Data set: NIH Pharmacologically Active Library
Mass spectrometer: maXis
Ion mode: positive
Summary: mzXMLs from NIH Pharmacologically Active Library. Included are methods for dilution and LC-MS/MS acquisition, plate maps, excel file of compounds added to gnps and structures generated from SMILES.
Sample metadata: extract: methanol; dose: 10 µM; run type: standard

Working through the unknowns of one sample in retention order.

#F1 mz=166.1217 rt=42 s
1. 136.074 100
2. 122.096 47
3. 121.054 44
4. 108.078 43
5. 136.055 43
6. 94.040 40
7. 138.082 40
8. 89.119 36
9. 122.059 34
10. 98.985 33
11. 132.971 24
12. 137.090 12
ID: Tentative composition C10H16NO+. Much of the strong signal is not assigned to this ion.

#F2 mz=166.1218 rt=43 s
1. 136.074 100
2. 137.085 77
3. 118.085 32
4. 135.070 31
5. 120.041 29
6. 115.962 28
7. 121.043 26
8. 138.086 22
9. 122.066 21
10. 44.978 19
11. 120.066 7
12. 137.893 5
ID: Composition C10H16NO+; not identified further. Much of the strong signal is not assigned to this ion.

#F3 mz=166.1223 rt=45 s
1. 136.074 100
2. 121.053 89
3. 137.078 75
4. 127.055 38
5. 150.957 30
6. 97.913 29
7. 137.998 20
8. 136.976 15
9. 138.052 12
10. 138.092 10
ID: Composition C10H16NO+; not identified further. Much of the strong signal is not assigned to this ion.

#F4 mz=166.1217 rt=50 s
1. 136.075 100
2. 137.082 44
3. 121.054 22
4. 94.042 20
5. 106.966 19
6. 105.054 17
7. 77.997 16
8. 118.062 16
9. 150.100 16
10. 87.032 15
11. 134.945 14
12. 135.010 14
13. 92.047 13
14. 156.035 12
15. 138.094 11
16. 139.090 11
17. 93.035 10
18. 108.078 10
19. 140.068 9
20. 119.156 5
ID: Composition C10H16NO+; not identified further.

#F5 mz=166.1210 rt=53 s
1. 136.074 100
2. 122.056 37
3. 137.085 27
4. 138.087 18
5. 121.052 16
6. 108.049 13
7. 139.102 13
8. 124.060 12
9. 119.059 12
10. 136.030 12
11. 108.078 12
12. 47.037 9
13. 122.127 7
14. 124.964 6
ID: Composition C10H16NO+; not identified further.

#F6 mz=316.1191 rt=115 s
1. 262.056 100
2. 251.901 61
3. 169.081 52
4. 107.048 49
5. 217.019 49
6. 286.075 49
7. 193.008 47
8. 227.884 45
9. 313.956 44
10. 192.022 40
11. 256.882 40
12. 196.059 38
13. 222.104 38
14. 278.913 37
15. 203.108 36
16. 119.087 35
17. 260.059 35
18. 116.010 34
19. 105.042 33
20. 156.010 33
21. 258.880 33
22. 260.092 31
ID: Composition C17H19ClN3O+; not identified further. This scan alone may not settle the call. Much of the strong signal is not assigned to this ion.

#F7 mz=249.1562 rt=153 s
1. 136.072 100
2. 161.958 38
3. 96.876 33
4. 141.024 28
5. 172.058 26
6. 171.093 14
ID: Tentative composition C12H22N2NaO2+. This scan alone may not settle the call. Much of the strong signal is not assigned to this ion.

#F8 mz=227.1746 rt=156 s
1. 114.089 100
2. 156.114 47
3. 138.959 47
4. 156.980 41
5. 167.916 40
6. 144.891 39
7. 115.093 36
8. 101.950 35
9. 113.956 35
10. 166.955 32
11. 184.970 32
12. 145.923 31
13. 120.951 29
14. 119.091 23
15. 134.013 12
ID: Composition C12H23N2O2+; not identified further. This scan alone may not settle the call. Much of the strong signal is not assigned to this ion.

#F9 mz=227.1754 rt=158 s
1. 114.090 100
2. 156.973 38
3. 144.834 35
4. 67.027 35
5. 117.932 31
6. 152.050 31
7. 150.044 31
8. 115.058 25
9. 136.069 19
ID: Composition C12H23N2O2+; not identified further. This scan alone may not settle the call. Much of the strong signal is not assigned to this ion.

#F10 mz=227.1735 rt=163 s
1. 114.090 100 (C6H12NO+)
2. 120.955 16
3. 96.079 16 (C6H10N+)
4. 115.094 15
5. 97.911 12
6. 116.093 12
7. 97.065 9 (C6H9O+)
8. 114.043 9
9. 163.906 9
10. 108.132 8
11. 126.970 7
12. 156.971 7
13. 163.937 7
14. 138.961 7
15. 98.940 6
16. 110.970 6
17. 140.066 6
18. 102.046 6
19. 152.030 5
20. 210.932 5
21. 115.847 4
22. 115.064 3
ID: Tentative composition C12H23N2O2+. This scan alone may not settle the call.

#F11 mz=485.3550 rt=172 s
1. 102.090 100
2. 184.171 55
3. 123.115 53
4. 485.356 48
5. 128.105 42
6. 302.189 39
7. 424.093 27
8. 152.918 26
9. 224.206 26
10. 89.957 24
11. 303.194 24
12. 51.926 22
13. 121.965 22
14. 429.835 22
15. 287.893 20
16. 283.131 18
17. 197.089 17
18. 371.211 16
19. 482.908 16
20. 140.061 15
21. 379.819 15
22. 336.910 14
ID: Tentative composition C26H49N2O6+. This scan alone may not settle the call.

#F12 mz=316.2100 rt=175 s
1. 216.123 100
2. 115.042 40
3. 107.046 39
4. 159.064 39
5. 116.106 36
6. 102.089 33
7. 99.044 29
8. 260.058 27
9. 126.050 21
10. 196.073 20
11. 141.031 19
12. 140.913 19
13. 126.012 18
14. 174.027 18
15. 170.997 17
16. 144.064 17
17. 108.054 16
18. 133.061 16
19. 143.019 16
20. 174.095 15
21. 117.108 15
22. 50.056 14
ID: Tentative composition C16H30NO5+. This scan alone may not settle the call. Much of the strong signal is not assigned to this ion.

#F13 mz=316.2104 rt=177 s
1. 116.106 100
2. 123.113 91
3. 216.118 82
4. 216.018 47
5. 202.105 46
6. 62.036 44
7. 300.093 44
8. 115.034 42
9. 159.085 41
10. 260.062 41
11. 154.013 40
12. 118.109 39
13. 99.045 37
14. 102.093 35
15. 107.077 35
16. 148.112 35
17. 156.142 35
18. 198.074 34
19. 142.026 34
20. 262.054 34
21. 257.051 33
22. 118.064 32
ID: Tentative composition C16H30NO5+. This scan alone may not settle the call. Much of the strong signal is not assigned to this ion.

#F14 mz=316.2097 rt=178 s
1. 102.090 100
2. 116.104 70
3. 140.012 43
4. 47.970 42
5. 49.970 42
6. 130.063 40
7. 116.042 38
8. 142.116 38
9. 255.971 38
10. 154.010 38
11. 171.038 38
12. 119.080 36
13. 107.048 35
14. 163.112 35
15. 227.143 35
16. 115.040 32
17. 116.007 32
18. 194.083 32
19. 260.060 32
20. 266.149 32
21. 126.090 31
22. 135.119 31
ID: Tentative composition C16H30NO5+. This scan alone may not settle the call.

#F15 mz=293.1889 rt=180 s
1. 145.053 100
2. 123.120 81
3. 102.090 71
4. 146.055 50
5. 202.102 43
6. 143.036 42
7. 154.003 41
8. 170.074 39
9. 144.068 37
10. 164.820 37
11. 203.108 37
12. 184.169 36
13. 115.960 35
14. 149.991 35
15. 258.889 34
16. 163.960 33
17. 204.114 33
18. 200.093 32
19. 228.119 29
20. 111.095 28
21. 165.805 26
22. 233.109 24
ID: Tentative composition C16H25N2O3+. This scan alone may not settle the call. Much of the strong signal is not assigned to this ion.

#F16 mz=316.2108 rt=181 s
1. 102.090 100 (C5H12NO+)
2. 123.117 29 (C9H15+)
3. 115.039 18 (C5H7O3+)
4. 128.105 10 (C7H14NO+)
5. 233.054 8
6. 114.006 8
7. 218.865 8
8. 126.018 8 (C5H4NO3+)
9. 228.077 8
10. 106.074 8
11. 98.031 7
12. 129.109 7
13. 260.063 7
14. 271.107 7
15. 105.066 7
16. 168.078 7
17. 154.020 7
18. 197.877 7
19. 99.042 6
20. 184.172 6
21. 217.035 6
22. 100.995 6
ID: Tentative composition C16H30NO5+. This scan alone may not settle the call.
Structure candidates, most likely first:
- COC(=O)CCC(=O)OCCN1C(C)(C)CC(O)CC1(C)C as [M+H]+: 9%
- CCC=CC[N+](C)(CCOC)CCOC(=O)CCC(=O)OC as [M]+: 4%
- not listed: 87%

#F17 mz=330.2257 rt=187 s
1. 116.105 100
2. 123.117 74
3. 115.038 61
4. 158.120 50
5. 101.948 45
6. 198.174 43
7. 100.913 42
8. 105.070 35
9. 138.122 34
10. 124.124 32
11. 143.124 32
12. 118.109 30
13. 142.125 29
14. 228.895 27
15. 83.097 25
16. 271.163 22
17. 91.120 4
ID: Tentative composition C17H32NO5+. This scan alone may not settle the call. Much of the strong signal is not assigned to this ion.

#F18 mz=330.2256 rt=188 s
1. 116.106 100 (C6H14NO+)
2. 123.114 12
3. 92.985 11
4. 115.035 11
5. 184.110 10
6. 234.939 9
7. 80.114 8
8. 124.117 8
9. 170.102 8
10. 186.899 7
11. 95.087 7
12. 123.137 7
13. 226.085 7
14. 327.108 7
15. 152.952 6
16. 210.941 6
17. 197.120 6
18. 99.015 6
19. 310.197 5
20. 330.229 4 (precursor)
21. 217.122 4 (C14H17O2+)
22. 142.893 3
ID: C17H32NO5+; most likely C17H31NO5 as [M+H]+. No structure assigned. This scan alone may not settle the call.

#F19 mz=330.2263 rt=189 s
1. 116.106 100 (C6H14NO+)
2. 123.117 40 (C9H15+)
3. 115.039 32 (C5H7O3+)
4. 142.122 16 (C8H16NO+)
5. 117.108 14
6. 57.980 7
7. 49.945 7
8. 131.970 7
9. 133.047 7
10. 60.089 6
11. 99.096 6
12. 116.130 6
13. 93.064 5
14. 116.048 5 (C8H6N+)
15. 111.100 5
16. 230.935 5
17. 95.937 5
18. 121.096 5
19. 275.150 5
20. 118.115 5
21. 143.117 5
22. 284.969 5
ID: C17H32NO5+; most likely C17H31NO5 as [M+H]+. No structure assigned. This scan alone may not settle the call.
Structure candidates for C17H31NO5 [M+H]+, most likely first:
- COCCN1C(C)(C)CC(OC(=O)CCCC(=O)O)CC1(C)C (in silico): 7%
- COCCN1C(C)(C)CC(OC(=O)CCC(=O)OC)CC1(C)C (in silico): 5%
- not listed: 88%

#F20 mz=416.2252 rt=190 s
1. 216.123 100 (C10H18NO4+)
2. 159.062 74
3. 123.115 46 (C9H15+)
4. 202.107 34 (C9H16NO4+)
5. 246.128 32
6. 324.227 28
7. 404.171 28
8. 119.087 27 (C9H11+)
9. 145.047 27 (C6H9O4+)
10. 285.180 26
11. 203.105 26 (C13H15O2+)
12. 277.025 25
13. 99.043 24 (C5H7O2+)
14. 145.923 24
15. 148.095 23 (C6H14NO3+)
16. 217.123 23
17. 277.927 23
18. 118.068 23
19. 341.247 23
20. 115.037 20 (C5H7O3+)
21. 78.988 19
22. 158.055 19
ID: C20H34NO8+; most likely C20H33NO8 as [M+H]+. No structure assigned. This scan alone may not settle the call.
Structure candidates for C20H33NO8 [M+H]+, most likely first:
- COC(=O)CCC(=O)OCCN1C(C)(C)CC(OC(=O)CCC(=O)O)CC1(C)C (in silico): 16%
- not listed: 84%

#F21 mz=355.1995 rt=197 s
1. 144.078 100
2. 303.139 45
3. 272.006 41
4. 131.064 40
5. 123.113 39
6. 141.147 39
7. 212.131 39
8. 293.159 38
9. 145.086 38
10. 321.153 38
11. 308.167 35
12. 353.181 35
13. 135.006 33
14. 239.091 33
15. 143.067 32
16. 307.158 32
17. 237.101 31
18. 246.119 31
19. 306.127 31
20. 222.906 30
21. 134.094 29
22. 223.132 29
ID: Tentative composition C21H27N2O3+. This scan alone may not settle the call. Much of the strong signal is not assigned to this ion.

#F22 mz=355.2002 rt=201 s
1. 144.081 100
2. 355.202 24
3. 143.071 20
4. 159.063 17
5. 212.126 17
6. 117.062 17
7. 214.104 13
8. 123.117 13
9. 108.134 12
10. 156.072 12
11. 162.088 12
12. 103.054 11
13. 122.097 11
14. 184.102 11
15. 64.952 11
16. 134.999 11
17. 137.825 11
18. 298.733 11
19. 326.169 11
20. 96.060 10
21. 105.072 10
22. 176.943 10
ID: Tentative composition C21H27N2O3+.
